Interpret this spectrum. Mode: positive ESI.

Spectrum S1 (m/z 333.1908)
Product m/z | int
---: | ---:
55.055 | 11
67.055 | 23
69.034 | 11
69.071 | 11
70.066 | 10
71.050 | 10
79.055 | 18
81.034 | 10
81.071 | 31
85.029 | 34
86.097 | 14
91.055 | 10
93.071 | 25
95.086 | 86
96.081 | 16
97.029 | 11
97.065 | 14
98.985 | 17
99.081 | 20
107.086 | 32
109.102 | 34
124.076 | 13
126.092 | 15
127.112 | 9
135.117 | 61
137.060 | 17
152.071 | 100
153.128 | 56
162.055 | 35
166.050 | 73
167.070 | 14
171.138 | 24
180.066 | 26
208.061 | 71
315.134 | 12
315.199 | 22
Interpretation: Mass differences fit C6H10O5 to 171.138, C6H12O6 to 153.128. By mass alone: 153.128 C10H17O+, 152.071 C8H10NO2+, 135.117 C10H15+, 127.112 C8H15O+, 126.092 C7H12NO+, 124.076 C7H10NO+, 109.102 C8H13+, 107.086 C8H11+, 99.081 C6H11O+, 97.065 C6H9O+, 97.029 C5H5O2+, 96.081 C6H10N+, 95.086 C7H11+, 93.071 C7H9+, 91.055 C7H7+, 86.097 C5H12N+, 85.029 C4H5O2+, 81.071 C6H9+, 81.034 C5H5O+, 79.055 C6H7+. No confident formula. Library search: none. Energy setting: 27.5.

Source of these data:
Organism listed for the study: Melia azedarach
Instrument: Q Exactive
Study: Reference metabolome of Melia azedarach, several tissues, redundant spectra removed
